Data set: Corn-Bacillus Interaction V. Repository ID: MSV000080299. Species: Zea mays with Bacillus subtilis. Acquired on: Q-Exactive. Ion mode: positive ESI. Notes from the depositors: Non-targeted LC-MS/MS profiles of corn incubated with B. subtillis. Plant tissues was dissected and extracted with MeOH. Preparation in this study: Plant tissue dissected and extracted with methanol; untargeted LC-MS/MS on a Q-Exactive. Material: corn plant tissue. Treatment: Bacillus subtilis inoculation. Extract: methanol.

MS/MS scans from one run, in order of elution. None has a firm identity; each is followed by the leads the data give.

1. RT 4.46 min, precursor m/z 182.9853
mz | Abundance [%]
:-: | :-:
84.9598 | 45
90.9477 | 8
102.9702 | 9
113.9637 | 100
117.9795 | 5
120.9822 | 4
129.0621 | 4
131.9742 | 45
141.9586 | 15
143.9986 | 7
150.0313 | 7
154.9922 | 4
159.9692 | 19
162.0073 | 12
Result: Reads as inorganic or metal-containing ion. Confidence 0.80.

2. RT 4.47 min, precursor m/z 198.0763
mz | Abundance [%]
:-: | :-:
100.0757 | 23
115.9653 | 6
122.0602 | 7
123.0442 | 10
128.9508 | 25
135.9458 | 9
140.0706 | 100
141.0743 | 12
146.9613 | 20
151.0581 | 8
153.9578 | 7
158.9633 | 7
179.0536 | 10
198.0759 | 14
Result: Tentative composition C9H12NO4+. Confidence 0.60.

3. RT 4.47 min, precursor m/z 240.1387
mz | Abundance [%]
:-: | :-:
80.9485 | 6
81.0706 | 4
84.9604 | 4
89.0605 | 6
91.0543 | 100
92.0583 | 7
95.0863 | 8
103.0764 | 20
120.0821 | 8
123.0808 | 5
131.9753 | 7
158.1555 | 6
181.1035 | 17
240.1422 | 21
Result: Tentative composition C16H18NO+. This scan alone may not settle the call. Confidence 0.80.

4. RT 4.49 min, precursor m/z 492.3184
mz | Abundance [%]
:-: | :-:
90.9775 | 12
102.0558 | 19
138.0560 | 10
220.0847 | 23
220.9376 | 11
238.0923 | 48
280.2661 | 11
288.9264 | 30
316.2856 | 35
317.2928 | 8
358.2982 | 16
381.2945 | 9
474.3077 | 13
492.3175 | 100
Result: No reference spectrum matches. Formula: undetermined. Losses from the precursor: H2O to 474.3077, C6H8O6 to 316.2856. By mass alone: 102.0558 C4H8NO2+.

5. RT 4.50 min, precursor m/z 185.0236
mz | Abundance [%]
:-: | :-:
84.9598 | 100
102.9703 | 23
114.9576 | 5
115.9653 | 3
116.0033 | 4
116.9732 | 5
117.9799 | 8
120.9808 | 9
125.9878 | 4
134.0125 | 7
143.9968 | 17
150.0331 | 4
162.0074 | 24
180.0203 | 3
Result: Likely calcium adduct ion: CaC5H9N2O3+. Confidence 0.93.

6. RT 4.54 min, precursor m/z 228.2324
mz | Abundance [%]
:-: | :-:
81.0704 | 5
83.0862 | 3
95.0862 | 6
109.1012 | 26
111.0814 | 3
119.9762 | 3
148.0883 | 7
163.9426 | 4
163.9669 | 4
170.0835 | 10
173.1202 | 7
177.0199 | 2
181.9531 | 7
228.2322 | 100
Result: Tentative composition C14H30NO+. Confidence 0.50.

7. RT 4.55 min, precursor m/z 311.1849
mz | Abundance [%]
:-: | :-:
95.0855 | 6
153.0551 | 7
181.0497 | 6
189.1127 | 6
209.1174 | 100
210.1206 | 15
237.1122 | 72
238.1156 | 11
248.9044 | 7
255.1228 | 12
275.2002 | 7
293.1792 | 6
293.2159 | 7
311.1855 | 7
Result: C17H27O5+; most likely C17H26O5 as [M+H]+. No structure assigned. Confidence 0.87.

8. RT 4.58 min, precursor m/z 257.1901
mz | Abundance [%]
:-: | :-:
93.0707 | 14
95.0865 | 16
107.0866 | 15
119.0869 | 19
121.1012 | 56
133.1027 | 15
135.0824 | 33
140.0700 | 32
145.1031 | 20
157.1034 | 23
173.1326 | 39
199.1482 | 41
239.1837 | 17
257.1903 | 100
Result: Ion formula C18H25O+; adduct and structure open. Another ion of the same compound would help confirm this.
